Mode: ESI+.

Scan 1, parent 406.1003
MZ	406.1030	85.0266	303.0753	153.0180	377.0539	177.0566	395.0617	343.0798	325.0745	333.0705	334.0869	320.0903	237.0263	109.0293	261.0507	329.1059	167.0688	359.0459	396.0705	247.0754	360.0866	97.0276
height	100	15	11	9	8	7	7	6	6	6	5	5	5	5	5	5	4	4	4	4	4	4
Small ions: 109.0293 C6H5O2+. No confident formula. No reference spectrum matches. Elutes at 138 s.

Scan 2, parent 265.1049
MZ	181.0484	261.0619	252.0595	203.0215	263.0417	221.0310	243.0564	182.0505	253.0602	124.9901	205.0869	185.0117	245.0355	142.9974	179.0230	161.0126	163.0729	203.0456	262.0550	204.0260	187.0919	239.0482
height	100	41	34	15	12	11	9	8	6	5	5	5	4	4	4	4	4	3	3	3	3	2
Reads as metal adduct ion. Confidence 0.57. Elutes at 145 s.

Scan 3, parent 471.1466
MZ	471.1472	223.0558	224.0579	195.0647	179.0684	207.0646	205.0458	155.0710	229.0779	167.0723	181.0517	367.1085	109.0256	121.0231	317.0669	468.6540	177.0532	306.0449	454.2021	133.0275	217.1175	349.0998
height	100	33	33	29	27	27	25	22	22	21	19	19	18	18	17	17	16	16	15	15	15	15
Ion formula probably C21H27O12+. A better scan would help confirm this. Some main peaks are unassigned, so the spectrum may be mixed. Elutes at 198 s.

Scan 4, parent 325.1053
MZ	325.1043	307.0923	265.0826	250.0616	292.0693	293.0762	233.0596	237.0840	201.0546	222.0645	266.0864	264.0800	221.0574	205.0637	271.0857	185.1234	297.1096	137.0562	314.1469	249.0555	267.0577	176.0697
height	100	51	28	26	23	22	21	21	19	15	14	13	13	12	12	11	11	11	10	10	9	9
Ion formula C19H17O5+; adduct and structure open. A better scan would help confirm this. Elutes at 213 s.

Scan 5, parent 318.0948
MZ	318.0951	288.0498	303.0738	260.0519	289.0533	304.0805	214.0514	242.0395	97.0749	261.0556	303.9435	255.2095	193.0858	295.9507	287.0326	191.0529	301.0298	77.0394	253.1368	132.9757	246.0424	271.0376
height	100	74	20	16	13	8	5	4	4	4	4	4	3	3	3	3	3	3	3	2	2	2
Likely formula C16H15NO6 ([M+H]+, ion C16H16NO6+). A better scan would help confirm this. Confidence 0.84. Elutes at 243 s.
Peak formulas, by exact mass: 193.0858 C11H13O3+ | 214.0514 C12H8NO3+ | 288.0498 C14H10NO6+ | 304.0805 C15H14NO6+ | 318.0951 C16H16NO6+ precursor
Ranked candidates for C16H15NO6 [M+H]+: buxifoliadine-H, COc1c(O)ccc2c(=O)c3c(O)cc(O)c(OC)c3n(C)c12 0.13 | COc1ccc2c(=O)c3c(O)cc(OC)c(O)c3n(C)c2c1O 0.03 | other 0.84

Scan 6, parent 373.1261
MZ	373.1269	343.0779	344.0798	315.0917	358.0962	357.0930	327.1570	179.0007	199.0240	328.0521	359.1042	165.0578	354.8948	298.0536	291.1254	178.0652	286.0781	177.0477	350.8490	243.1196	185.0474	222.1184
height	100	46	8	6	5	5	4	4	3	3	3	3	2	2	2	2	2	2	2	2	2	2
Ion formula probably C20H21O7+. Confidence 0.65. Elutes at 270 s.
Peak formulas, by exact mass: 199.0240 C8H7O6+ | 343.0779 C18H15O7+ | 373.1269 C20H21O7+ precursor

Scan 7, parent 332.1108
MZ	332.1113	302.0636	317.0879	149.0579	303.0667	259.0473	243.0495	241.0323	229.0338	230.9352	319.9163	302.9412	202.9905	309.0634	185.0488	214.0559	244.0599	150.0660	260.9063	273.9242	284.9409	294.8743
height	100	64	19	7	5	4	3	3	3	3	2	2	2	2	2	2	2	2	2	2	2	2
Likely formula C17H17NO6 ([M+H]+, ion C17H18NO6+). A better scan would help confirm this. Confidence 0.82. Elutes at 306 s.
Peak formulas, by exact mass: 302.0636 C15H12NO6+ | 332.1113 C17H18NO6+ precursor
Ranked candidates for C17H17NO6 [M+H]+: Citibrasine, COc1c(OC)c(OC)c2c(c1O)c(=O)c1cccc(O)c1n2C 0.13 | 1,6-dihydroxy-3,4,5-trimethoxy-10-methylacridin-9-one, COc1cc(O)c2c(=O)c3ccc(O)c(OC)c3n(C)c2c1OC 0.06 | Atalafoline, COc1ccc2c(=O)c3c(O)c(OC)c(O)cc3n(C)c2c1OC 0.03 | other 0.78

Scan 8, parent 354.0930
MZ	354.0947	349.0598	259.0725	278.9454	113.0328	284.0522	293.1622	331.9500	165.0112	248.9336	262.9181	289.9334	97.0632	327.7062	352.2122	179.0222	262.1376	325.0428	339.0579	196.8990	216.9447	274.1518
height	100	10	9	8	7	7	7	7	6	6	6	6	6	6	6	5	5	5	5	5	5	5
Ion formula C17H17NNaO6+; adduct and structure open. This ion alone may not settle the call. Elutes at 309 s.

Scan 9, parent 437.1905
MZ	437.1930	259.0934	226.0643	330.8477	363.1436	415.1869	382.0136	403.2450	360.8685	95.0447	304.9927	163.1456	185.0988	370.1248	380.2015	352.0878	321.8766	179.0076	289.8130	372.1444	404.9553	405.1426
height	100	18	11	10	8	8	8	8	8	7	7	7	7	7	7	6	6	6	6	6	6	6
Ion formula probably C24H30NaO6+. This ion alone may not settle the call. Elutes at 346 s.

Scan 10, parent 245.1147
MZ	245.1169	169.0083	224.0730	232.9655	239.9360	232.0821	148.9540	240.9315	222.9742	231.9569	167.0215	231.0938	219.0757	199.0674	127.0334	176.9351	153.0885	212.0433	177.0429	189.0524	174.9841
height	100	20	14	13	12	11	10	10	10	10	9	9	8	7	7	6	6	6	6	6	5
Ion formula probably C15H17O3+. A better scan would help confirm this. Elutes at 405 s.

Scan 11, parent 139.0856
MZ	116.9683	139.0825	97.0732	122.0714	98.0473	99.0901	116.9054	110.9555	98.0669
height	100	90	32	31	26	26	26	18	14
Ion formula probably C7H11N2O+. A better scan would help confirm this. Elutes at 780 s.

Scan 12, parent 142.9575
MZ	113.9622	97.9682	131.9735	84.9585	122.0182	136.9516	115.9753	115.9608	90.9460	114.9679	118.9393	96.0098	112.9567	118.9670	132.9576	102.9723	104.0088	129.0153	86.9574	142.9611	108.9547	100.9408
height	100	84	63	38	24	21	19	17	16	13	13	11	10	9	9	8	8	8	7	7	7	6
Reads as inorganic or metal-containing ion. Confidence 0.80. Elutes at 901 s.

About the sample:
Species: Citrus sinensis
Mass spectrometer: maXis 4G
Preparation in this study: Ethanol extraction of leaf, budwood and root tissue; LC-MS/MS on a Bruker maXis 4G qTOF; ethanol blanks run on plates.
Sample metadata: disease rating: 3; extract: ethanol; material: Roots; setting: orchard grove; strain: Temple scion; genotype: rootstock Cleopatra Mandarin
Dataset: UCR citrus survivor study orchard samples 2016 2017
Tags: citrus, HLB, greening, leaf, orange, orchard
